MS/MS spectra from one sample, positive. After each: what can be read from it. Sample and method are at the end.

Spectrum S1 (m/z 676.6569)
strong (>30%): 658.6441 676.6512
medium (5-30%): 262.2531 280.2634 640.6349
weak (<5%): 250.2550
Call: Ion formula probably C44H86NO3+. A better scan would help confirm this. Observed at 9.1 min.

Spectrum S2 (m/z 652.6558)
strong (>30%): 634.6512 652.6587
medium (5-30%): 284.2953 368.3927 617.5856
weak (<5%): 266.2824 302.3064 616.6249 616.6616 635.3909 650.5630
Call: A weak lead: Cer 42:0;O2, C42H85NO3, [M+H]+. Estimated probability 0.52. Observed at 9.2 min.
Annotated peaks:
284.2953: C18H38NO+
302.3064: C18H40NO2+
368.3927: C24H50NO+
634.6512: C42H84NO2+ (H2O lost)
652.6587: precursor

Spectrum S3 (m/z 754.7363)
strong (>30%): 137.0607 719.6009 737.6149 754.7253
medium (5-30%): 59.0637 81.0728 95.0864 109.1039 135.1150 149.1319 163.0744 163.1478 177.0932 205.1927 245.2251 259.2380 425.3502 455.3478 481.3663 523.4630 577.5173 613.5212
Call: Fragments with one fitting formula: 95.0864 C7H11+. Observed at 9.2 min.

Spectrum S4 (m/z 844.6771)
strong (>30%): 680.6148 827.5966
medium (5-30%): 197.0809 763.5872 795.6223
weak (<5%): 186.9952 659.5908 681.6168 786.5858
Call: Ion formula probably C48H95NO8P+. A better scan would help confirm this. Observed at 9.3 min.

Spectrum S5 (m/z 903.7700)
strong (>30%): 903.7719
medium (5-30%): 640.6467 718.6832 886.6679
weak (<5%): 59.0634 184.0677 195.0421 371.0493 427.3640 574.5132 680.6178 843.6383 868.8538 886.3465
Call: Ion formula probably C55H103N2O7+. This ion alone may not settle the call. Estimated probability 0.72. Observed at 9.3 min.
Annotated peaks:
680.6178: C42H82NO5+
903.7719: precursor

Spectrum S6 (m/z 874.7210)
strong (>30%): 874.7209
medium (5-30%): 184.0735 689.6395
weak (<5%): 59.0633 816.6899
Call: Ion formula probably C50H101NO8P+. A better scan would help confirm this. Observed at 9.1 min.

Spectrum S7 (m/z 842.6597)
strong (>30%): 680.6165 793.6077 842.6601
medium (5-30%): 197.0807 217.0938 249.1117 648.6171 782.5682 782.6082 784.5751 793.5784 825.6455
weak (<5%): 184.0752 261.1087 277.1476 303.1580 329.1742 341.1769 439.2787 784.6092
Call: Ion formula probably C48H93NO8P+. Estimated probability 0.56. Observed at 9.3 min.
Annotated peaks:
197.0807: C10H13O4+
249.1117: C14H17O4+
341.1769: C21H25O4+
680.6165: C42H83NO3P+ (C6H10O5 lost)
782.6082: C45H85NO7P+ (C3H8O lost)
793.6077: C47H86O7P+ (CH7NO lost)
825.6455: C48H90O8P+ (NH3 lost)
842.6601: precursor

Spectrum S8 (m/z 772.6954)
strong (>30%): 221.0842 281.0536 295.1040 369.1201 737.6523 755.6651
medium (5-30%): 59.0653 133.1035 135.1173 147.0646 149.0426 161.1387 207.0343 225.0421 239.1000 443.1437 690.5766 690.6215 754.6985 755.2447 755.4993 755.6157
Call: Ion formula probably C53H90NO2+. Observed at 9.1 min.

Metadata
Source: Mus musculus
Run details: material: Kidney; method: positive ion mode; genotype: db/db diabetic; health: diabetic
Dataset: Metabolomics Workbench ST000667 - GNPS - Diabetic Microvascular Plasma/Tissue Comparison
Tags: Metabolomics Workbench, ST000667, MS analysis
